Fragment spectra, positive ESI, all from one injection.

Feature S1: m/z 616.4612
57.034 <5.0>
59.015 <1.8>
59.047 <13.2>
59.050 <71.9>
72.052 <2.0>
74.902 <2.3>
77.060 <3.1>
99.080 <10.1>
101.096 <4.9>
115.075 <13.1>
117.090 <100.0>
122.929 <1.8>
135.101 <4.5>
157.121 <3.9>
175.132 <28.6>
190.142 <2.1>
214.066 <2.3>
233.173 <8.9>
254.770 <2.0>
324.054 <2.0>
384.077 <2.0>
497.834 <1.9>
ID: Tentatively PPG (10), CC(O)COC(C)COC(C)COC(C)COC(C)COC(C)COC(C)COC(C)COC(C)COC(C)CO (C30H62O11, [M+NH4]+). Eluted at 503 s.
Structure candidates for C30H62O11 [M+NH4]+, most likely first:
  PPG (10), CC(O)COC(C)COC(C)COC(C)COC(C)COC(C)COC(C)COC(C)COC(C)COC(C)CO: 0.65
  CC(O)COC(C)COC(C)COC(C)COC(C)COCC(C)OCC(C)OCC(C)OCC(C)OCC(C)O: 0.07
  other: 0.28
Peak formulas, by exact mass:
  233.173: C12H25O4+
  175.132: C9H19O3+
  135.101: C6H15O3+
  117.090: C6H13O2+
  115.075: C6H11O2+
  101.096: C6H13O+
  99.080: C6H11O+
  59.050: C3H7O+
  57.034: C3H5O+

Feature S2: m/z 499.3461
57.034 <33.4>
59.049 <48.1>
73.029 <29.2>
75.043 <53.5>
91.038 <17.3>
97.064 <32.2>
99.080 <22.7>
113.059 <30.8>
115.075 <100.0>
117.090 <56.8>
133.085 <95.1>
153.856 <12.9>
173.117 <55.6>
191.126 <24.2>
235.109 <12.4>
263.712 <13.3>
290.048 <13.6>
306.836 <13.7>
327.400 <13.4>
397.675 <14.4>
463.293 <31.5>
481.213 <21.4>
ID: Small ions: 173.117 C9H17O3+, 133.085 C6H13O3+, 117.090 C6H13O2+, 115.075 C6H11O2+, 113.059 C6H9O2+, 99.080 C6H11O+, 97.064 C6H9O+, 91.038 C3H7O3+, 75.043 C3H7O2+, 73.029 C3H5O2+, 59.049 C3H7O+. Eluted at 357 s.

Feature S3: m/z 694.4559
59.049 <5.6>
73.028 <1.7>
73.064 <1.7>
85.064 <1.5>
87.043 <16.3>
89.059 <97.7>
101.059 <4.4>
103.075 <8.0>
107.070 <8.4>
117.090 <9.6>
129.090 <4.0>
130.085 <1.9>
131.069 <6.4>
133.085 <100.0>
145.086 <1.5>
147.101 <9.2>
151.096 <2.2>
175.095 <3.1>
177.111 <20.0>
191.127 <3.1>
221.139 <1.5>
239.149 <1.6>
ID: Likely formula C31H64O15 ([M+NH4]+, ion C31H68NO15+). Eluted at 316 s.
Peak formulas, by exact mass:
  177.111: C8H17O4+
  147.101: C7H15O3+
  133.085: C6H13O3+
  131.069: C6H11O3+
  129.090: C7H13O2+
  117.090: C6H13O2+
  107.070: C4H11O3+
  103.075: C5H11O2+
  101.059: C5H9O2+
  89.059: C4H9O2+
  87.043: C4H7O2+
  59.049: C3H7O+

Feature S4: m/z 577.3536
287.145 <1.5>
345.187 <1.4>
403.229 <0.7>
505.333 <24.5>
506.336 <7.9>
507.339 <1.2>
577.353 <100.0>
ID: Likely formula C27H54O11 ([M+Na]+, ion C27H54NaO11+). A better scan would help confirm this. Eluted at 465 s.
Structure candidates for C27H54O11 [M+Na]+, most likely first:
  CC(O)COC(C)COC(C)COC(C)COC(C)COC(C)COC(C)COC(C)COCCC(=O)O: 0.23
  CCCCCCCCOCCOCCOCCOCCOCCOCCOCCOCCOCCC(=O)O: 0.22
  other: 0.55
Peak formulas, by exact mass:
  577.353: precursor
  505.333: C24H50NaO9+ (C3H4O2 lost)
  345.187: C15H30NaO7+
  287.145: C12H24NaO6+

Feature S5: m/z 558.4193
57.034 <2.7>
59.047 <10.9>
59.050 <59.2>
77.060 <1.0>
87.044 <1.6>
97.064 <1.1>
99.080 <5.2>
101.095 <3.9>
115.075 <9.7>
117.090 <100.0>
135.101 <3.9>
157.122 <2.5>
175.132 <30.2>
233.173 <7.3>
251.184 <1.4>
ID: [M+NH4]+ of C27H56O10, probably PPG (9), CC(O)COC(C)COC(C)COC(C)COC(C)COC(C)COC(C)COC(C)COC(C)CO. Eluted at 461 s.
Structure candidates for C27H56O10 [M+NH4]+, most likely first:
  PPG (9), CC(O)COC(C)COC(C)COC(C)COC(C)COC(C)COC(C)COC(C)COC(C)CO: 0.70
  other: 0.30
Peak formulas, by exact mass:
  233.173: C12H25O4+
  175.132: C9H19O3+
  117.090: C6H13O2+
  115.075: C6H11O2+
  99.080: C6H11O+
  59.050: C3H7O+

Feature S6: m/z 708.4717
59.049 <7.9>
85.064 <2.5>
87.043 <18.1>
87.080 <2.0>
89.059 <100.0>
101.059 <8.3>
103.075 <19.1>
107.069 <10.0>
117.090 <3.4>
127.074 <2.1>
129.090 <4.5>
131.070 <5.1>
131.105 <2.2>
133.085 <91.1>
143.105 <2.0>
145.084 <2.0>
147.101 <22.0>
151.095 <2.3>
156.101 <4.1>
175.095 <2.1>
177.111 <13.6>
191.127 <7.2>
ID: Likely formula C32H66O15 ([M+NH4]+, ion C32H70NO15+). Eluted at 336 s.
Peak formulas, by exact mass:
  191.127: C9H19O4+
  177.111: C8H17O4+
  156.101: C8H14NO2+
  147.101: C7H15O3+
  133.085: C6H13O3+
  131.070: C6H11O3+
  129.090: C7H13O2+
  107.069: C4H11O3+
  103.075: C5H11O2+
  101.059: C5H9O2+
  89.059: C4H9O2+
  87.043: C4H7O2+
  59.049: C3H7O+

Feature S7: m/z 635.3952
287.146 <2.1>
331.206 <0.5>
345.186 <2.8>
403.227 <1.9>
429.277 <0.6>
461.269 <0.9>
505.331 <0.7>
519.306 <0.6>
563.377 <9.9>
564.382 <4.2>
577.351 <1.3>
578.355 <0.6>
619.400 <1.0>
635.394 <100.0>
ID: Likely formula C30H60O12 ([M+Na]+, ion C30H60NaO12+). Another ion of the same compound would help confirm this. Eluted at 491 s.
Peak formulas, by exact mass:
  635.394: precursor
  563.377: C29H55O10+ (CH5NaO2 lost)
  461.269: C21H42NaO9+ (C9H18O3 lost)
  345.186: C15H30NaO7+
  287.146: C12H24NaO6+

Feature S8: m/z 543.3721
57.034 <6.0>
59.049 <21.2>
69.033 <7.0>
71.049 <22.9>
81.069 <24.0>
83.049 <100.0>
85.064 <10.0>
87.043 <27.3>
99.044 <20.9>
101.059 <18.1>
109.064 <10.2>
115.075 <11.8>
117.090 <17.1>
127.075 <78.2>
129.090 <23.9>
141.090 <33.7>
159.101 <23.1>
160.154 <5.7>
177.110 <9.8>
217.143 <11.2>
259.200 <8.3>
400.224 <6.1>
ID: Likely formula C26H54O11 ([M+H]+, ion C26H55O11+). Eluted at 367 s.
Peak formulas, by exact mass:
  217.143: C11H21O4+
  159.101: C8H15O3+
  141.090: C8H13O2+
  129.090: C7H13O2+
  127.075: C7H11O2+
  117.090: C6H13O2+
  115.075: C6H11O2+
  109.064: C7H9O+
  101.059: C5H9O2+
  99.044: C5H7O2+
  87.043: C4H7O2+
  85.064: C5H9O+
  83.049: C5H7O+
  81.069: C6H9+
  71.049: C4H7O+
  69.033: C4H5O+
  59.049: C3H7O+
  57.034: C3H5O+

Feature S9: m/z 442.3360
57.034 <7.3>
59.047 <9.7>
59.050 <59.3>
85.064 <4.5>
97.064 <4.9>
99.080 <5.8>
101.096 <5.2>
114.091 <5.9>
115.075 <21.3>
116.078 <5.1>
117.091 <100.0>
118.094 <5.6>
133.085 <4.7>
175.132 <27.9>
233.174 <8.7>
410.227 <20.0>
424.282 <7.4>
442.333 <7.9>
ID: [M+NH4]+ of C21H44O8; probably PPG (7), CC(O)COC(C)COC(C)COC(C)COC(C)COC(C)COC(C)CO or a near isomer. Eluted at 397 s.
Structure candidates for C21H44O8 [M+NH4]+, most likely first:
  PPG (7), CC(O)COC(C)COC(C)COC(C)COC(C)COC(C)COC(C)CO: 0.49
  CC(O)COCC(C)OCC(C)OCC(C)OCC(C)OCC(C)OCC(C)O: 0.06
  other: 0.45
Peak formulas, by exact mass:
  442.333: precursor
  233.174: C12H25O4+
  175.132: C9H19O3+
  133.085: C6H13O3+
  117.091: C6H13O2+
  115.075: C6H11O2+
  101.096: C6H13O+
  99.080: C6H11O+
  97.064: C6H9O+
  85.064: C5H9O+
  59.050: C3H7O+
  57.034: C3H5O+

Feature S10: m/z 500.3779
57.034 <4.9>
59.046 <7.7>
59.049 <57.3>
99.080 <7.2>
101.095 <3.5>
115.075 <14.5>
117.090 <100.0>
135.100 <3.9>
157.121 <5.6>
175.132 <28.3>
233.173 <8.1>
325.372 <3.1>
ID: [M+NH4]+ of C24H50O9, probably PPG (8), CC(O)COC(C)COC(C)COC(C)COC(C)COC(C)COC(C)COC(C)CO. Eluted at 436 s.
Structure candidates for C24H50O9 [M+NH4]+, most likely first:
  PPG (8), CC(O)COC(C)COC(C)COC(C)COC(C)COC(C)COC(C)COC(C)CO: 0.85
  other: 0.15
Peak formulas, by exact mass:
  233.173: C12H25O4+
  175.132: C9H19O3+
  157.121: C9H17O2+
  117.090: C6H13O2+
  115.075: C6H11O2+
  99.080: C6H11O+
  59.049: C3H7O+
  57.034: C3H5O+

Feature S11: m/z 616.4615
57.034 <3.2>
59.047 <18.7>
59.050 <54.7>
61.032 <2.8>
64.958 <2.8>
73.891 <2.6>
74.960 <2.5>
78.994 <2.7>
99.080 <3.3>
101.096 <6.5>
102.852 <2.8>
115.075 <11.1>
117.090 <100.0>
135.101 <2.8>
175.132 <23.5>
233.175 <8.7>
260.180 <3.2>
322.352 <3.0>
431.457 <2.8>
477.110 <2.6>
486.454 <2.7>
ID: Tentatively PPG (10), CC(O)COC(C)COC(C)COC(C)COC(C)COC(C)COC(C)COC(C)COC(C)COC(C)CO (C30H62O11, [M+NH4]+). Eluted at 501 s.
Structure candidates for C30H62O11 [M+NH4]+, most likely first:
  PPG (10), CC(O)COC(C)COC(C)COC(C)COC(C)COC(C)COC(C)COC(C)COC(C)COC(C)CO: 0.65
  CC(O)COC(C)COC(C)COC(C)COC(C)COCC(C)OCC(C)OCC(C)OCC(C)OCC(C)O: 0.07
  other: 0.28
Peak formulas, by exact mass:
  233.175: C12H25O4+
  175.132: C9H19O3+
  117.090: C6H13O2+
  115.075: C6H11O2+
  101.096: C6H13O+
  59.050: C3H7O+

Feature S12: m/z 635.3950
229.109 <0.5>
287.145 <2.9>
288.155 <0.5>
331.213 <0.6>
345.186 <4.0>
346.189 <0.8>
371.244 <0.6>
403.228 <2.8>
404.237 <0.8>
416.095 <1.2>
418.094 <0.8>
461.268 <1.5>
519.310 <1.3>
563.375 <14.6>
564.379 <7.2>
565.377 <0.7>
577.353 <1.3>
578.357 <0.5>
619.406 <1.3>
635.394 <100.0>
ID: Likely formula C30H60O12 ([M+Na]+, ion C30H60NaO12+). Another ion of the same compound would help confirm this. Eluted at 492 s.
Peak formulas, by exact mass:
  635.394: precursor
  577.353: C27H54NaO11+ (C3H6O lost)
  403.228: C18H36NaO8+
  345.186: C15H30NaO7+
  287.145: C12H24NaO6+

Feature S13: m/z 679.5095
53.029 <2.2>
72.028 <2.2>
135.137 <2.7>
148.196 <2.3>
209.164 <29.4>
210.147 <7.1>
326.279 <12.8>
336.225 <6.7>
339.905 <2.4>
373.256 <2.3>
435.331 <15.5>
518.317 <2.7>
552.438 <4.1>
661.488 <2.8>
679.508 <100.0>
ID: Tentatively O=C1CCCCC(=O)NCCCCCCNC(=O)CCCCC(=O)NCCCCCCNC(=O)CCCCC(=O)NCCCCCCN1 (C36H66N6O6, [M+H]+). Eluted at 290 s.
Structure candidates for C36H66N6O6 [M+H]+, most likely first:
  O=C1CCCCC(=O)NCCCCCCNC(=O)CCCCC(=O)NCCCCCCNC(=O)CCCCC(=O)NCCCCCCN1: 0.55
  O=C1CCCCCNC(=O)CCCCCNC(=O)CCCCCNC(=O)CCCCCNC(=O)CCCCCNC(=O)CCCCCN1: 0.06
  other: 0.39
Peak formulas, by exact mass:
  679.508: precursor
  435.331: C24H43N4O3+
  373.256: C20H37O6+
  326.279: C18H36N3O2+
  210.147: C10H18N4O+•
  209.164: C12H21N2O+

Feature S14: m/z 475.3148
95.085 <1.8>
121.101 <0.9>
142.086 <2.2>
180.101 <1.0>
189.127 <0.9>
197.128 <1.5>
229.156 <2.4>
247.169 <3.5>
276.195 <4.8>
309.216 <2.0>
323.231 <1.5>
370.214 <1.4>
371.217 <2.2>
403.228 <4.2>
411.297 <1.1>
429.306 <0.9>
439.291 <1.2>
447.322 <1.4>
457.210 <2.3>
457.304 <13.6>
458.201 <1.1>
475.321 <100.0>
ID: Precursor loses H2O to 457.304. Small ions: 142.086 C7H12NO2+, 121.101 C9H13+, 95.085 C7H11+. Eluted at 413 s.

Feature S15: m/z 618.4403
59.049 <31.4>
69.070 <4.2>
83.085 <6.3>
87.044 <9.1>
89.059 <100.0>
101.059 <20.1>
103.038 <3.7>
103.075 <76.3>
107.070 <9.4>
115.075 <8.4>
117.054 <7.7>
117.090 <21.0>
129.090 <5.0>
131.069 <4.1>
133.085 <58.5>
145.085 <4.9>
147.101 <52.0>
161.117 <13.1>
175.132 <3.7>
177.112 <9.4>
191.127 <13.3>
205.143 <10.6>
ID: Likely formula C29H60O12 ([M+NH4]+, ion C29H64NO12+). Class: Organooxygen compounds. Eluted at 404 s.
Structure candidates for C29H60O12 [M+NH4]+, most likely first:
  CCCCCCOCCOCCOCCOCCOCCOCCOCCOCCOCCOCCOCCOC: 0.44
  other: 0.56
Peak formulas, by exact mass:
  205.143: C10H21O4+
  191.127: C9H19O4+
  177.112: C8H17O4+
  161.117: C8H17O3+
  147.101: C7H15O3+
  145.085: C7H13O3+
  133.085: C6H13O3+
  131.069: C6H11O3+
  129.090: C7H13O2+
  117.090: C6H13O2+
  117.054: C5H9O3+
  115.075: C6H11O2+
  107.070: C4H11O3+
  103.075: C5H11O2+
  101.059: C5H9O2+
  89.059: C4H9O2+
  87.044: C4H7O2+
  83.085: C6H11+
  69.070: C5H9+
  59.049: C3H7O+

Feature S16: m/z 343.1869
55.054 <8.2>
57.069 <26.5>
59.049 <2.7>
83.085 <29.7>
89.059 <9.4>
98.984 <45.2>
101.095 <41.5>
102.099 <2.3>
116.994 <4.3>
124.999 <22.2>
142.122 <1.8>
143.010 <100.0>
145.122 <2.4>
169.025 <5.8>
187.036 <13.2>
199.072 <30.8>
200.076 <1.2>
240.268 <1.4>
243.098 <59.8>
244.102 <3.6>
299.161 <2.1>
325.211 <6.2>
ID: Tentatively bis(2-butoxyethyl) 2-hydroxyethyl phosphate, CCCCOCCOP(=O)(OCCO)OCCOCCCC (C14H31O7P, [M+H]+). Eluted at 436 s.
Structure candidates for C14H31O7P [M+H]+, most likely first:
  bis(2-butoxyethyl) 2-hydroxyethyl phosphate, CCCCOCCOP(=O)(OCCO)OCCOCCCC: 0.62
  CCCCOCCOCCOP(=O)(O)OCCOCCCC (in silico): 0.05
  other: 0.33
Peak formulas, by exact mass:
  243.098: C8H20O6P+ (C6H12O lost)
  199.072: C6H16O5P+ (C8H16O2 lost)
  187.036: C4H12O6P+ (C10H20O lost)
  169.025: C4H10O5P+ (C10H22O2 lost)
  143.010: C2H8O5P+
  124.999: C2H6O4P+
  101.095: C6H13O+
  98.984: H4O4P+
  89.059: C4H9O2+
  83.085: C6H11+
  57.069: C4H9+
  55.054: C4H7+

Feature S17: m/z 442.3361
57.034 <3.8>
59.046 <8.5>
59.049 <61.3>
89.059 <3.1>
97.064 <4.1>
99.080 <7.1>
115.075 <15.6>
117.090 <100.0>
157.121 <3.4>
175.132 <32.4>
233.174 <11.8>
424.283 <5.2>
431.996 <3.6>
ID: Tentatively PPG (7), CC(O)COC(C)COC(C)COC(C)COC(C)COC(C)COC(C)CO (C21H44O8, [M+NH4]+). Eluted at 395 s.
Structure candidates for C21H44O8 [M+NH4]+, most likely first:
  PPG (7), CC(O)COC(C)COC(C)COC(C)COC(C)COC(C)COC(C)CO: 0.50
  CC(O)COCC(C)OCC(C)OCC(C)OCC(C)OCC(C)OCC(C)O: 0.06
  other: 0.44
Peak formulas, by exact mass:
  233.174: C12H25O4+
  175.132: C9H19O3+
  117.090: C6H13O2+
  115.075: C6H11O2+
  99.080: C6H11O+
  97.064: C6H9O+
  59.049: C3H7O+

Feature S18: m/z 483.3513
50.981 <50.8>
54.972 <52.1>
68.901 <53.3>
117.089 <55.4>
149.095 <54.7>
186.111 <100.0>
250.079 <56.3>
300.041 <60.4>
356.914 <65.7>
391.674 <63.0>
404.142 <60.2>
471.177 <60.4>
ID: Best ion formula, uncertain: C24H51O9+. A better scan would help confirm this. Eluted at 437 s.

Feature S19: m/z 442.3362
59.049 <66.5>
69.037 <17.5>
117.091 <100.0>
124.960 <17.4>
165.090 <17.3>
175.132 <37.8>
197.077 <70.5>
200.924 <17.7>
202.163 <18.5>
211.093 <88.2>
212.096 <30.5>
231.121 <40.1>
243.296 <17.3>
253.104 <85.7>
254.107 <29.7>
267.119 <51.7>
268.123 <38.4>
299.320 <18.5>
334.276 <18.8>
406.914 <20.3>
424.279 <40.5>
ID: Tentatively PPG (7), CC(O)COC(C)COC(C)COC(C)COC(C)COC(C)COC(C)CO (C21H44O8, [M+NH4]+). Eluted at 382 s.

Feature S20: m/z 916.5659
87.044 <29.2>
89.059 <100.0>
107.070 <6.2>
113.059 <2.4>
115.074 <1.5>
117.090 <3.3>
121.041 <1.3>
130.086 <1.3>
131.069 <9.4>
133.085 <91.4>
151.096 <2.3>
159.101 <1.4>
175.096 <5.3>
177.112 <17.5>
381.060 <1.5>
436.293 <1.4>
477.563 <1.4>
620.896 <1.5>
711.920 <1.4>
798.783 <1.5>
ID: [M+NH4]+ of C40H82O21, probably OCCOCCOCCOCCOCCOCCOCCOCCOCCOCCOCCOCCOCCOCCOCCOCCOCCOCCOCCOCCO. Class: Organooxygen compounds. Eluted at 295 s.
Structure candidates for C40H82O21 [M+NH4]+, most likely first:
  OCCOCCOCCOCCOCCOCCOCCOCCOCCOCCOCCOCCOCCOCCOCCOCCOCCOCCOCCOCCO: 0.77
  other: 0.23
Peak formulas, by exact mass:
  177.112: C8H17O4+ (*CCOCCOCCOCCO)
  175.096: C8H15O4+
  133.085: C6H13O3+ (*CCOCCOCCO)
  131.069: C6H11O3+
  107.070: C4H11O3+ (*OCCOCCO)
  89.059: C4H9O2+ (*CCOCCO)
  87.044: C4H7O2+

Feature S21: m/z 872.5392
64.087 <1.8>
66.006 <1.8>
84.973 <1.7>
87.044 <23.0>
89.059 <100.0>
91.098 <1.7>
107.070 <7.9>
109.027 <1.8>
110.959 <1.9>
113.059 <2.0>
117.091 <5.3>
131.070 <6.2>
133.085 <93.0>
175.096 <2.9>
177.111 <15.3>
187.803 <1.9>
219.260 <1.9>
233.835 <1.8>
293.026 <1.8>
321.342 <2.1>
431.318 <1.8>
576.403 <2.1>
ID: [M+NH4]+ of C38H78O20, probably OCCOCCOCCOCCOCCOCCOCCOCCOCCOCCOCCOCCOCCOCCOCCOCCOCCOCCOCCO. Class: Organooxygen compounds. Eluted at 292 s.
Structure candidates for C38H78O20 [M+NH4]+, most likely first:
  OCCOCCOCCOCCOCCOCCOCCOCCOCCOCCOCCOCCOCCOCCOCCOCCOCCOCCOCCO: 0.73
  other: 0.27
Peak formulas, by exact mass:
  177.111: C8H17O4+ (*CCOCCOCCOCCO)
  133.085: C6H13O3+ (*CCOCCOCCO)
  131.070: C6H11O3+
  117.091: C6H13O2+
  107.070: C4H11O3+ (*OCCOCCO)
  89.059: C4H9O2+ (*CCOCCO)
  87.044: C4H7O2+

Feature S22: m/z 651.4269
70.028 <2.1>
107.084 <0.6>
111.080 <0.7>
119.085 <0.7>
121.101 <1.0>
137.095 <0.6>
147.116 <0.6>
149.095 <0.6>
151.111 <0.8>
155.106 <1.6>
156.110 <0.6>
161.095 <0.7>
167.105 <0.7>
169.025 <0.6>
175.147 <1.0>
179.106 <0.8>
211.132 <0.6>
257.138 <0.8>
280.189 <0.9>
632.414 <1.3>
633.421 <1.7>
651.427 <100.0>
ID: Likely formula C31H64O12 ([M+Na]+, ion C31H64NaO12+). Another ion of the same compound would help confirm this. Eluted at 474 s.
Peak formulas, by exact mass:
  651.427: precursor
  257.138: C13H21O5+
  211.132: C12H19O3+
  179.106: C11H15O2+
  175.147: C13H19+
  167.105: C10H15O2+
  161.095: C11H13O+
  155.106: C9H15O2+
  151.111: C10H15O+
  149.095: C10H13O+
  147.116: C11H15+
  137.095: C9H13O+
  121.101: C9H13+
  119.085: C9H11+
  111.080: C7H11O+
  107.084: C8H11+

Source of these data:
Source given for the study: environmental samples
Acquired on: LTQ Orbitrap Elite
Study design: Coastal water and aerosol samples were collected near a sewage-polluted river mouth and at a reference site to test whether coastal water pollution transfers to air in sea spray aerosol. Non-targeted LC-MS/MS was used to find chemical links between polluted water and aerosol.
Material: sea spray aerosol on filter
Study: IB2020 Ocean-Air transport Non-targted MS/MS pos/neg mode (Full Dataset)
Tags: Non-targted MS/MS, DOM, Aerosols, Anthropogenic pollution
